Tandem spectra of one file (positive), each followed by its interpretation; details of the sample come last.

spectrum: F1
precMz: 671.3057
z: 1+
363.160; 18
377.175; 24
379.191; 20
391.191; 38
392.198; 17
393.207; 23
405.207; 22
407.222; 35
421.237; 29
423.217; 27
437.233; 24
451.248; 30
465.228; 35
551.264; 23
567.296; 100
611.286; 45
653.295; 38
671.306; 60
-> Losses from the precursor: C2H4O2 to 611.286. Candidate ion formulas, none certain: C36H47O12+, score 0.75; C37H43N4O8+, score 0.13. The first would be C36H46O12 as [M+H]+. Assuming C36H47O12+: fragment formulas: 653.295 C36H45O11+, 611.286 C34H43O10+, 567.296 C33H43O8+, 551.264 C32H39O8+, 465.228 C28H33O6+, 451.248 C28H35O5+, 437.233 C27H33O5+, 423.217 C26H31O5+, 421.237 C27H33O4+, 407.222 C26H31O4+, 405.207 C26H29O4+, 393.207 C25H29O4+, 391.191 C25H27O4+, 379.191 C24H27O4+, 377.175 C24H25O4+, 363.160 C23H23O4+. Retention time: 18.5 min.

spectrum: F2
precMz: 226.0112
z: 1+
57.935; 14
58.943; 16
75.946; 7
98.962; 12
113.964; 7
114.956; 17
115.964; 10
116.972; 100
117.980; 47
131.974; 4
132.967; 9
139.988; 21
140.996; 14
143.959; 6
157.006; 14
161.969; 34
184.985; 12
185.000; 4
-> Likely inorganic or metal-containing ion. Retention time: 18.4 min.

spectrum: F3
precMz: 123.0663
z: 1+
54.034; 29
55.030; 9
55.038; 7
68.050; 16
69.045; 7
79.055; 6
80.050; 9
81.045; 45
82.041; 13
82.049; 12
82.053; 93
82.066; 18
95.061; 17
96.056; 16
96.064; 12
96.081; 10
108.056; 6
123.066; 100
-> Losses from the precursor: HCN to 96.056. Candidate ion formulas, none certain: C5H7N4+, score 0.81. The first would be C5H6N4 as [M+H]+. Assuming C5H7N4+: fragment formulas: 96.056 C4H6N3+, 82.041 C3H4N3+, 81.045 C4H5N2+, 69.045 C3H5N2+, 68.050 C4H6N+, 55.030 C2H3N2+, 54.034 C3H4N+. Retention time: 18.2 min.

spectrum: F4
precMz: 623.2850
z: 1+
389.175; 8 <C25H25O4+>
401.176; 6
403.190; 6
405.206; 6 <C26H29O4+>
415.191; 6
417.170; 6
417.207; 5
429.170; 6 <C27H25O5+>
431.186; 9
433.202; 10
444.195; 6
445.202; 8
458.210; 7
459.216; 8
533.253; 10 <C30H35N3O6+•>
563.265; 18 <C34H35N4O4+ (loss of C2H4O2)>
605.275; 42 <C36H37N4O5+ (loss of H2O)>
623.285; 100 <C36H39N4O6+ (precursor)>
-> Best ion formula, uncertain: C36H39N4O6+. Retention time: 18.3 min.

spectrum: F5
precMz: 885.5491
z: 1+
387.160; 7
388.167; 5 <C23H22N3O3+>
389.175; 10 <C25H25O4+>
401.175; 6
403.191; 13
416.162; 6 <C24H22N3O4+>
417.171; 10
417.206; 9 <C27H29O4+>
419.222; 12
431.186; 17
445.202; 14
446.209; 7 <C26H28N3O4+>
447.217; 8
474.204; 6 <C27H28N3O5+>
547.233; 100 <C33H31N4O4+>
579.259; 16 <C34H35N4O5+>
606.247; 23 <C35H34N4O6+•>
607.254; 58 <C35H35N4O6+>
-> Tentatively Pheophytin-b, C=Cc1c(C)c2cc3nc(c4c5[nH]c(cc6nc(cc1[nH]2)C(C=O)=C6CC)c(C)c5C(=O)C4C(=O)OC)C(CCC(=O)OCC=C(C)CCCC(C)CCCC(C)CCCC(C)C)C3C or a related isomer (C55H72N4O6, [M+H]+). Class: Tetrapyrroles and derivatives. Retention time: 18.3 min.
Possible structures for C55H72N4O6 [M+H]+ (probability): Pheophytin-b, C=Cc1c(C)c2cc3nc(c4c5[nH]c(cc6nc(cc1[nH]2)C(C=O)=C6CC)c(C)c5C(=O)C4C(=O)OC)C(CCC(=O)OCC=C(C)CCCC(C)CCCC(C)CCCC(C)C)C3C (50%) | none of these (50%)

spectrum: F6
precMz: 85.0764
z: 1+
53.076; 2
54.903; 2
56.050; 3 <C3H6N+ (loss of CH3N)>
57.045; 3 <C2H5N2+ (loss of C2H4)>
58.066; 12 <C3H8N+ (loss of HCN)>
63.946; 2
66.059; 2
67.080; 2
68.050; 20 <C4H6N+ (loss of NH3)>
71.071; 2
85.076; 100 <C4H9N2+ (precursor)>
-> Likely formula C4H8N2 ([M+H]+, ion C4H9N2+). Retention time: 18.3 min.

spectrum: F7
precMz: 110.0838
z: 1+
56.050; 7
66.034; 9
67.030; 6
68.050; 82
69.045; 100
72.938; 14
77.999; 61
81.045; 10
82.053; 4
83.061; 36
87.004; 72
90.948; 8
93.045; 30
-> By mass alone: 83.061 C4H7N2+, 81.045 C4H5N2+, 69.045 C3H5N2+, 68.050 C4H6N+, 67.030 C3H3N2+, 66.034 C4H4N+, 56.050 C3H6N+. Retention time: 18.6 min.

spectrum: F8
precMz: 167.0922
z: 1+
56.050; 12 <C3H6N+>
59.061; 9 <C2H7N2+>
68.050; 9 <C4H6N+ (loss of C3H5N3O)>
70.066; 9 <C4H8N+ (loss of C3H3N3O)>
82.066; 10 <C5H8N+ (loss of C2H3N3O)>
83.061; 11 <C4H7N2+ (loss of C3H4N2O)>
84.056; 7 <C3H6N3+ (loss of C4H5NO)>
98.072; 8 <C4H8N3+ (loss of C3H3NO)>
109.076; 25 <C6H9N2+ (loss of CH2N2O)>
110.084; 11
111.092; 7 <C6H11N2+ (loss of CN2O)>
112.087; 9 <C5H10N3+ (loss of C2HNO)>
124.087; 16 <C6H10N3+ (loss of HNCO)>
125.082; 100 <C5H9N4+ (loss of C2H2O)>
125.090; 16
126.103; 9
150.102; 23
167.093; 15 <C7H11N4O+ (precursor)>
-> Likely formula C7H10N4O ([M+H]+, ion C7H11N4O+). Class: Organonitrogen compounds. Retention time: 18.5 min.
Possible structures for C7H10N4O [M+H]+ (probability): CC(=O)Nc1nc(C)nc(C)n1 (in silico) (9%) | CC(=O)Nc1nnc(C)c(C)n1 (in silico) (5%) | N-(4-amino-2-methylpyrimidin-5-yl)acetamide, CC(=O)Nc1cnc(C)nc1N (4%) | none of these (82%)

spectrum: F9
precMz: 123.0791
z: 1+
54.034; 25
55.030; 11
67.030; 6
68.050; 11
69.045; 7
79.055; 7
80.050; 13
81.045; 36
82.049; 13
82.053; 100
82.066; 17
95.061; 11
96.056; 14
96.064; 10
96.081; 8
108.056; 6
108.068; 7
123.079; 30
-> By mass alone: 108.056 C5H6N3+, 96.056 C4H6N3+, 95.061 C5H7N2+, 82.066 C5H8N+, 81.045 C4H5N2+, 80.050 C5H6N+, 79.055 C6H7+, 69.045 C3H5N2+, 68.050 C4H6N+, 67.030 C3H3N2+, 55.030 C2H3N2+, 54.034 C3H4N+. Retention time: 18.6 min.

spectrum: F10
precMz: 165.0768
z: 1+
56.050; 14 <C3H6N+>
68.050; 20 <C4H6N+ (loss of C3H3N3O)>
80.050; 8 <C5H6N+ (loss of C2H3N3O)>
81.045; 23 <C4H5N2+ (loss of C3H4N2O)>
82.066; 9 <C5H8N+ (loss of C2HN3O)>
83.061; 33 <C4H7N2+ (loss of C3H2N2O)>
95.061; 21 <C5H7N2+ (loss of C2H2N2O)>
97.076; 12 <C5H9N2+ (loss of C2N2O)>
107.061; 10 <C6H7N2+ (loss of CH2N2O)>
110.071; 11 <C5H8N3+ (loss of C2HNO)>
111.079; 8
122.071; 100 <C6H8N3+ (loss of HNCO)>
123.067; 17 <C5H7N4+ (loss of C2H2O)>
123.092; 8
124.087; 54
138.102; 12
148.087; 16
165.077; 9 <C7H9N4O+ (precursor)>
-> Likely formula C7H8N4O ([M+H]+, ion C7H9N4O+). Retention time: 18.6 min.

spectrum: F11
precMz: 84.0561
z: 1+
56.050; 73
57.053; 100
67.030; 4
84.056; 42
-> Likely formula C3H5N3 ([M+H]+, ion C3H6N3+). Retention time: 18.4 min.

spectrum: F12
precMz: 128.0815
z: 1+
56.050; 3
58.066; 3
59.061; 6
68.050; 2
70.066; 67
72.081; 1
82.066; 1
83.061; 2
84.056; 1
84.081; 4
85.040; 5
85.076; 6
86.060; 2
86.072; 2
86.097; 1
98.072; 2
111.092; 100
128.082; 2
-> Best ion formula, uncertain: C5H10N3O+. Some main peaks are unassigned, so the spectrum may be mixed. Retention time: 18.5 min.

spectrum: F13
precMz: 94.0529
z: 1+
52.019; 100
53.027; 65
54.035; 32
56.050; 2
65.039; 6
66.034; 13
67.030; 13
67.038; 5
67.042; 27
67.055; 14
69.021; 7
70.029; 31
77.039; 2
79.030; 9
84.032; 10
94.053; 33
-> Losses from the precursor: HCN to 67.042. By mass alone: 79.030 C4H3N2+, 67.030 C3H3N2+, 66.034 C4H4N+, 65.039 C5H5+, 54.035 C3H4N+, 52.019 C3H2N+. Retention time: 18.4 min.

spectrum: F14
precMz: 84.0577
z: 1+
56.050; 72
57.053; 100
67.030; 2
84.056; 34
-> Likely formula C3H5N3 ([M+H]+, ion C3H6N3+). Retention time: 18.2 min.

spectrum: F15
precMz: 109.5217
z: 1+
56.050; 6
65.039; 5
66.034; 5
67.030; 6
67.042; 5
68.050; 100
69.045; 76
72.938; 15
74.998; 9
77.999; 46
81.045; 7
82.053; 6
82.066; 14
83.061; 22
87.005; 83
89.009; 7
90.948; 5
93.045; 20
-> Unknown. Retention time: 18.4 min.

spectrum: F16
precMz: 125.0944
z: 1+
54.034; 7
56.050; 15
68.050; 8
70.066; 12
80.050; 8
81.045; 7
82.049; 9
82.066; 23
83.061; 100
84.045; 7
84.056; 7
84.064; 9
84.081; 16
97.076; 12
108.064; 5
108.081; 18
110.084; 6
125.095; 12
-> By mass alone: 97.076 C5H9N2+, 84.081 C5H10N+, 83.061 C4H7N2+, 82.066 C5H8N+, 81.045 C4H5N2+, 80.050 C5H6N+, 70.066 C4H8N+, 68.050 C4H6N+, 56.050 C3H6N+, 54.034 C3H4N+. Retention time: 18.5 min.

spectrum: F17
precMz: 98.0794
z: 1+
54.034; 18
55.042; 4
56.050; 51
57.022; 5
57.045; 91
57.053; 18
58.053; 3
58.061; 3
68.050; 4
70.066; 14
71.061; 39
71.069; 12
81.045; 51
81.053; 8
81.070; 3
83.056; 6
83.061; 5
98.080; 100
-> Best ion formula, uncertain: C5H9N2+. What was isolated is the M+1 isotope of that ion. Retention time: 18.5 min.

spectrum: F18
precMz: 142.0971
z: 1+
56.050; 22 <C3H6N+ (loss of C3H6N2O)>
59.061; 30 <C2H7N2+ (loss of C4H5NO)>
59.931; 93
70.066; 42 <C4H8N+ (loss of C2H4N2O)>
82.066; 8 <C5H8N+ (loss of CH4N2O)>
83.061; 24 <C4H7N2+ (loss of C2H5NO)>
84.081; 21 <C5H10N+ (loss of CH2N2O)>
96.081; 10
98.072; 14 <C4H8N3+ (loss of C2H4O)>
100.051; 55 <C3H6N3O+ (loss of C3H6)>
100.087; 32 <C4H10N3+ (loss of C2H2O)>
100.957; 9
111.092; 13
112.087; 28 <C5H10N3+ (loss of CH2O)>
118.967; 100
124.087; 15 <C6H10N3+ (loss of H2O)>
125.108; 21
142.097; 35 <C6H12N3O+ (precursor)>
-> Ion formula C6H12N3O+; adduct and structure open. Retention time: 18.6 min.

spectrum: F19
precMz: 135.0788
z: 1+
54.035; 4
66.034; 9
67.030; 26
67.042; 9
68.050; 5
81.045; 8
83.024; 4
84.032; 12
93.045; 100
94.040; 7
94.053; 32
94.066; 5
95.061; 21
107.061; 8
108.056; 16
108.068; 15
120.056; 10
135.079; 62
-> Losses from the precursor: HCN to 108.068. By mass alone: 120.056 C6H6N3+, 108.056 C5H6N3+, 107.061 C6H7N2+, 95.061 C5H7N2+, 94.040 C4H4N3+, 93.045 C5H5N2+, 81.045 C4H5N2+, 67.030 C3H3N2+, 66.034 C4H4N+. Retention time: 18.3 min.

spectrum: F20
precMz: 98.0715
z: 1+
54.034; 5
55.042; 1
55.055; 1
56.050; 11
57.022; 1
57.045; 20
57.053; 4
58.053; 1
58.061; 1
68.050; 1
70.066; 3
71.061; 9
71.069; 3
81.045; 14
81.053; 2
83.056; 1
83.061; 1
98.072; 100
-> Losses from the precursor: NH3 to 81.045, HCN to 71.061. Candidate ion formulas, none certain: C4H8N3+, score 0.87. The first would be C4H7N3 as [M+H]+. Assuming C4H8N3+: assigned ions: 81.045 C4H5N2+, 71.061 C3H7N2+, 57.045 C2H5N2+, 56.050 C3H6N+, 54.034 C3H4N+. Retention time: 18.3 min.

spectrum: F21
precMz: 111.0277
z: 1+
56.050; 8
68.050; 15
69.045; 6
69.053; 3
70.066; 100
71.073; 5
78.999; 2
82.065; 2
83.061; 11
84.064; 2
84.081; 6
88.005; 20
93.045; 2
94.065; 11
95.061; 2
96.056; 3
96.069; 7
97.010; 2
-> No annotation. Retention time: 18.5 min.

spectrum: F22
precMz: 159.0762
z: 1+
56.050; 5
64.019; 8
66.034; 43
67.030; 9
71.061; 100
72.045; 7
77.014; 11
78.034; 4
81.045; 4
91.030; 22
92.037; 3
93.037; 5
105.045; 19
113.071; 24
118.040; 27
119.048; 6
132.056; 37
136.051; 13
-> Losses from the precursor: CH2O2 to 113.071, 3 H2O to 105.045. By mass alone: 113.071 C5H9N2O+, 72.045 C3H6NO+, 71.061 C3H7N2+, 67.030 C3H3N2+, 66.034 C4H4N+. Retention time: 18.6 min.

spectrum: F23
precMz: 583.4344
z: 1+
55.055; 37 <C4H7+>
67.055; 87 <C5H7+>
79.055; 76 <C6H7+>
81.070; 78 <C6H9+>
91.055; 99 <C7H7+>
93.070; 66 <C7H9+>
95.086; 50 <C7H11+>
105.070; 100 <C8H9+>
107.086; 40 <C8H11+>
117.070; 40 <C9H9+>
119.086; 66 <C9H11+>
129.070; 38 <C10H9+>
131.085; 45 <C10H11+>
133.101; 49 <C10H13+>
143.085; 37 <C11H11+>
145.101; 46 <C11H13+>
147.117; 37 <C11H15+>
583.437; 48 <C37H59O5+ (precursor)>
-> Best ion formula, uncertain: C37H59O5+. Retention time: 18.4 min.

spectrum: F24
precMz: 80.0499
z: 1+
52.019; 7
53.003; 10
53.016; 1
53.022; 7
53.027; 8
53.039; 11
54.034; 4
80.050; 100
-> Losses from the precursor: HCN to 53.039, C2H4 to 52.019. By mass alone: 54.034 C3H4N+, 53.039 C4H5+, 52.019 C3H2N+. Retention time: 18.4 min.

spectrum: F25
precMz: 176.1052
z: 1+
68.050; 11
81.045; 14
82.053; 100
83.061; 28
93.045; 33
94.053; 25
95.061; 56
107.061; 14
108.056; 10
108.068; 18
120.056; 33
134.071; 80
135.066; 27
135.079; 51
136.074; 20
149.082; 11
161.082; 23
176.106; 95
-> By mass alone: 134.071 C7H8N3+, 120.056 C6H6N3+, 108.056 C5H6N3+, 107.061 C6H7N2+, 83.061 C4H7N2+, 68.050 C4H6N+. Retention time: 18.4 min.

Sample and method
Species: Arabidopsis thaliana
Mass spectrometer: Q Exactive
Extract: methanol-water (1:1)
Material: leaves
Setting: far-red enriched light
Genotype: sulfotransferase 2a mutant
Treatment: wounding
Time: 6 h after wounding
Method: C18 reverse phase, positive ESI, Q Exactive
Project: Athaliana WT mutant 0-6h positive mode
